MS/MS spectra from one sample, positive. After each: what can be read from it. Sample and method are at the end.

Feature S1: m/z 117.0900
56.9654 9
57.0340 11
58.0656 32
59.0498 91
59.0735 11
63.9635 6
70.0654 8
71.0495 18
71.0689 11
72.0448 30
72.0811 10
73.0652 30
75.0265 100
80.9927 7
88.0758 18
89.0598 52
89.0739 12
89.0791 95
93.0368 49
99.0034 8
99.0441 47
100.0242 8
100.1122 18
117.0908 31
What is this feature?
The ion is C6H13O2+. Much of the strong signal is not assigned to this ion. Retention time: 3.9 min.

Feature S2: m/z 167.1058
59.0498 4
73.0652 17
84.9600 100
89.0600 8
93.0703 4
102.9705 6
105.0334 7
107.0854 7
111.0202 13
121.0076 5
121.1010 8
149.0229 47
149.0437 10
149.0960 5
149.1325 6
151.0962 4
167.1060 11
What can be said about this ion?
C10H15O2+; most likely C10H14O2 as [M+H]+. No structure assigned. Much of the strong signal is not assigned to this ion. Retention time: 4.0 min.

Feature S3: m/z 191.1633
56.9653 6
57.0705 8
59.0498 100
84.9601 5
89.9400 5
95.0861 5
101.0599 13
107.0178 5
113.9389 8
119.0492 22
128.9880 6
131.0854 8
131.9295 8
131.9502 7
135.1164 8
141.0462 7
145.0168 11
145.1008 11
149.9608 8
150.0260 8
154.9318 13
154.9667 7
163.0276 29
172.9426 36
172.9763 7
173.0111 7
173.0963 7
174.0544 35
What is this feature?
Best ion formula, uncertain: C10H23O3+. Much of the strong signal is not assigned to this ion. Retention time: 3.9 min.

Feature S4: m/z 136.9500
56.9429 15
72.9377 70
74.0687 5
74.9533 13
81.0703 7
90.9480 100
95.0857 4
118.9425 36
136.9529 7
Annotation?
Reads as inorganic or metal-containing ion. Confidence 0.80. Retention time: 3.8 min.

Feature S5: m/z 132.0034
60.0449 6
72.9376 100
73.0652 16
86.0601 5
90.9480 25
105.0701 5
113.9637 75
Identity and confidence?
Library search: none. No formula scored well. Retention time: 3.8 min.

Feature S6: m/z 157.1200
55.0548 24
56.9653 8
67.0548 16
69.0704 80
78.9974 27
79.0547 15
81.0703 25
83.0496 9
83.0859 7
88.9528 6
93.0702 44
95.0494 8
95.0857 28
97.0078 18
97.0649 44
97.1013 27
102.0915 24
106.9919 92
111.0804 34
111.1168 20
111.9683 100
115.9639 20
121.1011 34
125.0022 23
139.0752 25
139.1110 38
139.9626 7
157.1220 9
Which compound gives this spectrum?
The ion is C9H17O2+. Confidence 0.92. Retention time: 3.8 min.
Annotated peaks: 157.1220: C9H17O2+ precursor | 139.1110: C9H15O+ (loss of H2O) | 121.1011: C9H13+ (loss of 2 H2O) | 111.1168: C8H15+ (loss of CH2O2) | 111.0804: C7H11O+ (loss of C2H6O) | 97.1013: C7H13+ (loss of C2H4O2) | 97.0649: C6H9O+ (loss of C3H8O) | 95.0857: C7H11+ (loss of C2H6O2) | 95.0494: C6H7O+ (loss of C3H10O) | 93.0702: C7H9+ (loss of C2H8O2) | 83.0859: C6H11+ (loss of C3H6O2) | 83.0496: C5H7O+ (loss of C4H10O) | 81.0703: C6H9+ (loss of C3H8O2) | 79.0547: C6H7+ (loss of C3H10O2) | 69.0704: C5H9+ (loss of C4H8O2) | 67.0548: C5H7+ (loss of C4H10O2) | 55.0548: C4H7+ (loss of C5H10O2)

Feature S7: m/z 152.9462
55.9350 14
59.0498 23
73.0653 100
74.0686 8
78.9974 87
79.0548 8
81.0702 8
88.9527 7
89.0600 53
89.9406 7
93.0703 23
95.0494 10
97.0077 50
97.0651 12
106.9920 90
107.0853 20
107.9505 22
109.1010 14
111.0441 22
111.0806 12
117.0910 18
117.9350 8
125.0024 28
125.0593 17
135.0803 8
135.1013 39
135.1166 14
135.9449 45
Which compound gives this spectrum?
Reads as inorganic or metal-containing ion. This scan alone may not settle the call. Confidence 0.61. Retention time: 4.0 min.

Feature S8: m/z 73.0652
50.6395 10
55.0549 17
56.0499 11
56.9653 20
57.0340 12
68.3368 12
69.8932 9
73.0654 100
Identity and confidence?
The ion is C4H9O+. This scan alone may not settle the call. Retention time: 3.9 min.

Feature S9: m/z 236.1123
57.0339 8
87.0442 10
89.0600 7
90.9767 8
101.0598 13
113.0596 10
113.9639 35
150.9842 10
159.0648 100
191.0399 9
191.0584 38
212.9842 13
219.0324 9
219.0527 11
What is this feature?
Tentatively triacetin, CC(=O)OCC(COC(C)=O)OC(C)=O (C9H14O6, [M+NH4]+). Confidence 0.54. Retention time: 3.9 min.
Candidates for C9H14O6 [M+NH4]+, with the chance of each: triacetin, CC(=O)OCC(COC(C)=O)OC(C)=O: 54% | 1,1-diacetyloxypropan-2-yl acetate, CC(=O)OC(C)C(OC(C)=O)OC(C)=O: 7% | other: 39%
Annotated peaks: 159.0648: C7H11O4+ (loss of C2H7NO2) | 113.0596: C6H9O2+ (loss of C3H9NO4) | 101.0598: C5H9O2+ (loss of C4H9NO4) | 89.0600: C4H9O2+ (loss of C5H9NO4) | 87.0442: C4H7O2+ (loss of C5H11NO4) | 57.0339: C3H5O+ (loss of C6H13NO5)

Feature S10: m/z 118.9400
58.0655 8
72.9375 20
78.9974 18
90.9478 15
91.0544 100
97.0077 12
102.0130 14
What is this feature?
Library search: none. No formula scored well. Retention time: 4.0 min.

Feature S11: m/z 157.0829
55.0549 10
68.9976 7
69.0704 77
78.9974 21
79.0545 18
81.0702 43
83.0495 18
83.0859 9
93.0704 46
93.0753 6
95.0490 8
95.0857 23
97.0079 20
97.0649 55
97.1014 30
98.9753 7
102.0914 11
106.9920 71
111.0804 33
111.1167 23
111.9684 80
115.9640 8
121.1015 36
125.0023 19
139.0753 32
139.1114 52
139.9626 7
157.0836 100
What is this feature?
Best ion formula, uncertain: C6H14NaO3+. This scan alone may not settle the call. Much of the strong signal is not assigned to this ion. Retention time: 3.9 min.

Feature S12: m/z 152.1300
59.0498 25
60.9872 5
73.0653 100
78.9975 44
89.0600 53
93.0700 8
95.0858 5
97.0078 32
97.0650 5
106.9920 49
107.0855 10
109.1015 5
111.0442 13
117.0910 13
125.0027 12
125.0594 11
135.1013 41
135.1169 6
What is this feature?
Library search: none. No formula scored well. Small ions: 109.1015 C8H13+, 107.0855 C8H11+, 95.0858 C7H11+, 93.0700 C7H9+. Retention time: 4.0 min.

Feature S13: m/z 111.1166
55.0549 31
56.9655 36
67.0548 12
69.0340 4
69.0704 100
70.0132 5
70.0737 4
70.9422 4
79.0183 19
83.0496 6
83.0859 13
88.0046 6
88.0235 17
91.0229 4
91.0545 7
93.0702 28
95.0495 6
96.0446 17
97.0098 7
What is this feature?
The ion is C8H15+. This scan alone may not settle the call. Confidence 0.98. Retention time: 4.0 min.
Annotated peaks: 83.0859: C6H11+ (loss of C2H4) | 69.0704: C5H9+ (loss of C3H6) | 67.0548: C5H7+ (loss of C3H8) | 55.0549: C4H7+ (loss of C4H8)

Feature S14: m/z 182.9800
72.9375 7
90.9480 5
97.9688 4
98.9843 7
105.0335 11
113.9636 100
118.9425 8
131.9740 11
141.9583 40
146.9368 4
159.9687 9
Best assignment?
Reads as inorganic or metal-containing ion. Confidence 0.80. Retention time: 3.9 min.

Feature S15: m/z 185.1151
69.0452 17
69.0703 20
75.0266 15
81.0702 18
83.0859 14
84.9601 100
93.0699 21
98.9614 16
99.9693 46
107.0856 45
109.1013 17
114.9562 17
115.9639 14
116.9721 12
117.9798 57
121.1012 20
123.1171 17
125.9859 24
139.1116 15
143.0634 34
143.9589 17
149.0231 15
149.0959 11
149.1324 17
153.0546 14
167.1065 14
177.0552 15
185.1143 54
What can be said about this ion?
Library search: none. No formula scored well. Retention time: 4.0 min.

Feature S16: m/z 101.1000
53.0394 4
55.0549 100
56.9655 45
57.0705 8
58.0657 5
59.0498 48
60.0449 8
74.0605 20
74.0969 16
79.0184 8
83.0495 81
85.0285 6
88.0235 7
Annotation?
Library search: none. No formula scored well. Retention time: 3.9 min.

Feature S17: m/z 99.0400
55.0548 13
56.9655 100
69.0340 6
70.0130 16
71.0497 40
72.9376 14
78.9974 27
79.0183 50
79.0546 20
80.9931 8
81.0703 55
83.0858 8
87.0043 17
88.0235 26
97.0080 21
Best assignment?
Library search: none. No formula scored well. Retention time: 3.9 min.

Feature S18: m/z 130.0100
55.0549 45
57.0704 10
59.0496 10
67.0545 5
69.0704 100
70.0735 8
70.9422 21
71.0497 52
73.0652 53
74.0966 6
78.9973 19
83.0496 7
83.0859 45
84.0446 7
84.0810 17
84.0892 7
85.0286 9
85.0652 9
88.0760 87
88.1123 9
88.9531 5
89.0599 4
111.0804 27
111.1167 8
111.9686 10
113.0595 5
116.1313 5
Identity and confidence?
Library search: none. No formula scored well. Small ions: 85.0286 C4H5O2+. Retention time: 3.8 min.

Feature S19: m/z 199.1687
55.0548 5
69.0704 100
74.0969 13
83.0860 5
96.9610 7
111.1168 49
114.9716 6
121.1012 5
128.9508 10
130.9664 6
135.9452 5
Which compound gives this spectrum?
C12H23O2+; most likely C12H22O2 as [M+H]+. No structure assigned. Confidence 0.90. Retention time: 3.9 min.
Annotated peaks: 121.1012: C9H13+ (loss of C3H10O2) | 111.1168: C8H15+ (loss of C4H8O2) | 83.0860: C6H11+ (loss of C6H12O2) | 69.0704: C5H9+ (loss of C7H14O2) | 55.0548: C4H7+ (loss of C8H16O2)

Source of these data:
Organisms in the study include: Bacteria, Fungi
Mass spectrometer: Q Exactive Plus
Material: building material coupon swab
Setting: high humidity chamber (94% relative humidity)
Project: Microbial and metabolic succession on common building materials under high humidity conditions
